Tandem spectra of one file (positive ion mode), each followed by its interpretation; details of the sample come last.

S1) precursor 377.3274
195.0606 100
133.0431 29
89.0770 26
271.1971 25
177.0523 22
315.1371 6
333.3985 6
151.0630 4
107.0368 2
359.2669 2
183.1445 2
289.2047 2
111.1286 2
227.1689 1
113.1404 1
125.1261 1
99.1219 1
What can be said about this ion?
Ion formula C21H45O5+; adduct and structure open. This scan alone may not settle the call. Much of the strong signal is not assigned to this ion. Observed at 515 s.

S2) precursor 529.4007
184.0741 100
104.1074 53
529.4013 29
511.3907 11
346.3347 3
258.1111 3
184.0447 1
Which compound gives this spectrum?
Precursor loses H2O to 511.3907. Tentative formulas, best first: C32H53N2O4+ 0.81; C25H58N2O7P+ 0.18. The first would be C32H52N2O4 as [M+H]+. Assuming C32H53N2O4+: peaks explained: 511.3907 C32H51N2O3+, 104.1074 C5H14NO+. Observed at 489 s.

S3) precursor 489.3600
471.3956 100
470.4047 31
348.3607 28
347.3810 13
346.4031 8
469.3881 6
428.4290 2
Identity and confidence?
Best ion formula, uncertain: C30H49O5+. This scan alone may not settle the call. Much of the strong signal is not assigned to this ion. Observed at 491 s.

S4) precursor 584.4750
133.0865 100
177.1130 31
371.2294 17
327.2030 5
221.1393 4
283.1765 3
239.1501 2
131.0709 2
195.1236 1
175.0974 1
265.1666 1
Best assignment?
Best ion formula, uncertain: C30H66NO9+. Observed at 508 s.
Annotated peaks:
371.2294: C16H35O9+
327.2030: C14H31O8+
221.1393: C10H21O5+
177.1130: C8H17O4+
133.0865: C6H13O3+
Chance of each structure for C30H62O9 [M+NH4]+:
CCCCCCCCCCCCCCOCCOCCOCCOCCOCCOCCOCCOCCO (0.47)
other (0.53)

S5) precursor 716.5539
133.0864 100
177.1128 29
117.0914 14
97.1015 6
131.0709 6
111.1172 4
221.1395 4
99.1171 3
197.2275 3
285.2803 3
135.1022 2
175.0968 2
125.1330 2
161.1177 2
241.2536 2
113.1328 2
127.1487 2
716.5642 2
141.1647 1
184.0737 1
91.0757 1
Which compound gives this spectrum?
[M+NH4]+ of C36H74O12; a weak lead is CCCCCCCCCCCCCCOCCOCCOCCOCCOCCOCCOCCOCCOCCOCCOCCO or something close to it. Likely class: Organooxygen compounds. Observed at 502 s.
Annotated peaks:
177.1128: C8H17O4+
133.0864: C6H13O3+
131.0709: C6H11O3+
117.0914: C6H13O2+
111.1172: C8H15+
97.1015: C7H13+
Chance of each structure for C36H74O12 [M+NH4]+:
CCCCCCCCCCCCCCOCCOCCOCCOCCOCCOCCOCCOCCOCCOCCOCCO (0.52)
other (0.48)

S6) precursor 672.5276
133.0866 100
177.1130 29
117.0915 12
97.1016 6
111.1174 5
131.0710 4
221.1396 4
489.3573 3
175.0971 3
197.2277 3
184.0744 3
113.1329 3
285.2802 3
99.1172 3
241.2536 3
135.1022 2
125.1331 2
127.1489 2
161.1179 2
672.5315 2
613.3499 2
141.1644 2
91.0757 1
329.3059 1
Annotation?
[M+NH4]+ of C34H70O11; a weak lead is CCCCCCCCCCCCCCOCCOCCOCCOCCOCCOCCOCCOCCOCCOCCO or something close to it. Likely class: Organooxygen compounds. Observed at 508 s.
Annotated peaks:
672.5315: C34H74NO11+ (precursor)
177.1130: C8H17O4+
133.0866: C6H13O3+
131.0710: C6H11O3+
117.0915: C6H13O2+
111.1174: C8H15+
97.1016: C7H13+
Chance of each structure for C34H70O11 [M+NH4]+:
CCCCCCCCCCCCCCOCCOCCOCCOCCOCCOCCOCCOCCOCCOCCO (0.49)
other (0.51)

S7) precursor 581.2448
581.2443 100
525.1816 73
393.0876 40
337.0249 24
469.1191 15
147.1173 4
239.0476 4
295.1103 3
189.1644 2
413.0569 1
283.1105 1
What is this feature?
Precursor loses C4H8 to 525.1816. Fragments with one fitting formula: 147.1173 C11H15+. Tentative formulas, best first: C30H37N4O6S+ 0.08. Observed at 481 s.

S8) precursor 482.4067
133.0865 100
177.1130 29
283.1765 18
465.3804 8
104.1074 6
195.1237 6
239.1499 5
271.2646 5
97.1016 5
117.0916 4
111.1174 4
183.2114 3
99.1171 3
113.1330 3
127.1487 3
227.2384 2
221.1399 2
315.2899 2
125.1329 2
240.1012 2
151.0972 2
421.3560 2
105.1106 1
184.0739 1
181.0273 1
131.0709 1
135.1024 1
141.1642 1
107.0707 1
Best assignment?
C25H56NO7+; most likely C25H52O7 as [M+NH4]+. No structure assigned. Observed at 495 s.
Annotated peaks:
465.3804: C25H53O7+
283.1765: C12H27O7+
239.1499: C10H23O6+
195.1237: C8H19O5+
117.0916: C6H13O2+
97.1016: C7H13+
Chance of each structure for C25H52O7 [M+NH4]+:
CCCCCCCCCCCCCOCCOCCOCCOCCOCCOCCO (0.20)
CCCCCCCCCCCC(C)OCCOCCOCCOCCOCCOCCO (in silico) (0.08)
other (0.72)

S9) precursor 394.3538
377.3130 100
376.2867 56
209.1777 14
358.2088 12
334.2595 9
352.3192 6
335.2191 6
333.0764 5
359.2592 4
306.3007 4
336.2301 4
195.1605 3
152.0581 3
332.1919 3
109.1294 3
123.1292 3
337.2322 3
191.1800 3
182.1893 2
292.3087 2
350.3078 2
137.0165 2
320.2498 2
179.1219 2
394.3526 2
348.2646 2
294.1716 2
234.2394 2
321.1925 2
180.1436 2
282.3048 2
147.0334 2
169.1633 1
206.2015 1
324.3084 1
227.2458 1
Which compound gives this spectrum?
Best ion formula, uncertain: C21H48NO5+. This scan alone may not settle the call. Observed at 507 s.

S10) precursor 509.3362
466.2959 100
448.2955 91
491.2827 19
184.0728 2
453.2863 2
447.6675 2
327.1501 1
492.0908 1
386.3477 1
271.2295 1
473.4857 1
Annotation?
Tentative formulas, best first: C24H50N2O7P+ 0.16. Observed at 491 s.

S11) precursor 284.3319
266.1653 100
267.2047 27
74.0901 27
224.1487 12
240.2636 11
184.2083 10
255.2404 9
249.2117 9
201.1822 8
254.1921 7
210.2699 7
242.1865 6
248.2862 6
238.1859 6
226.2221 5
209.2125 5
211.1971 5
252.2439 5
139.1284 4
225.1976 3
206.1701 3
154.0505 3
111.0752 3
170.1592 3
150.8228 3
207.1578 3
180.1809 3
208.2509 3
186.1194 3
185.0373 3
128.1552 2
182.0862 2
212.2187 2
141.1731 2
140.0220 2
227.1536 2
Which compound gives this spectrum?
Best ion formula, uncertain: C19H42N+. Much of the strong signal is not assigned to this ion. Observed at 514 s.

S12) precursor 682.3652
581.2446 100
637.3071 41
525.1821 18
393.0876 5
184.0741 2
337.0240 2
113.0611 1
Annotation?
Precursor loses C2H7N to 637.3071. Tentative formulas, best first: C31H56NO15+ 0.66; C44H48N3O4+ 0.09. Assuming C31H56NO15+: fragment formulas: 637.3071 C29H49O15+, 581.2446 C25H41O15+, 525.1821 C21H33O15+, 393.0876 C11H21O15+. Observed at 483 s.

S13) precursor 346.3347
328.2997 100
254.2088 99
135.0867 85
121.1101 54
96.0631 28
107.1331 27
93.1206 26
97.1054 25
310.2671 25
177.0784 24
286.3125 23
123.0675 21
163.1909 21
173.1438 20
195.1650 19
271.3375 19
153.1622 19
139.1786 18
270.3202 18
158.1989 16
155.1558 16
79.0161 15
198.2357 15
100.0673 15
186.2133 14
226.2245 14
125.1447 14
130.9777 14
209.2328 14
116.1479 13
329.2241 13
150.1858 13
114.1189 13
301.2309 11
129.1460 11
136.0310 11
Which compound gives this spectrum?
Precursor loses C2H4O2 to 286.3125. Observed at 490 s.

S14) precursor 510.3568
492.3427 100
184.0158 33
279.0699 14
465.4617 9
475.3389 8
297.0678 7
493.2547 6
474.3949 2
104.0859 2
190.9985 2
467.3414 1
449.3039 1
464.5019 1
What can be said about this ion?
Best ion formula, uncertain: C25H53NO7P+. This scan alone may not settle the call. Observed at 510 s.

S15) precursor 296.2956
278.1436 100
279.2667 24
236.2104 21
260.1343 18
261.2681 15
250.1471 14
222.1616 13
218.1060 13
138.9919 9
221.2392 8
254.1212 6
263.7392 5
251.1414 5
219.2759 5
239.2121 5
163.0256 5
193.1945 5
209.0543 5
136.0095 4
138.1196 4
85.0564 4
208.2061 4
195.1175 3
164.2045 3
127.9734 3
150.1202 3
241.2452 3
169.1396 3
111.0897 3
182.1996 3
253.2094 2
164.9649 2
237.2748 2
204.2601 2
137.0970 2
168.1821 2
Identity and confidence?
Best ion formula, uncertain: C19H38NO+. This scan alone may not settle the call. Much of the strong signal is not assigned to this ion. Observed at 493 s.

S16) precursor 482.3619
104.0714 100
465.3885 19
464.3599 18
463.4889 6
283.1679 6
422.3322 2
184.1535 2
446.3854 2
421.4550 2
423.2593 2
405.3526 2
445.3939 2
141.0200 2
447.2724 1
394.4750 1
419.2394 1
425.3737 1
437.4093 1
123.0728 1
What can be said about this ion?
Likely the lipid LPC O-16:0 (C24H52NO6P, [M+H]+). This scan alone may not settle the call. Observed at 507 s.
Annotated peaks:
283.1679: C12H28O5P+
104.0714: C4H10NO2+

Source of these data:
Species: Homo sapiens
Mass spectrometer: LTQ Orbitrap Velos
Study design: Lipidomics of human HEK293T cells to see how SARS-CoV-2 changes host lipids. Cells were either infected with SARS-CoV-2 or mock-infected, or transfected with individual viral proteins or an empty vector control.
Time: 24 h
Strain: HEK293T-ACE2
Material: cells
Treatment: SARS-CoV-2 infection (USA-WA1/2020)
Dataset: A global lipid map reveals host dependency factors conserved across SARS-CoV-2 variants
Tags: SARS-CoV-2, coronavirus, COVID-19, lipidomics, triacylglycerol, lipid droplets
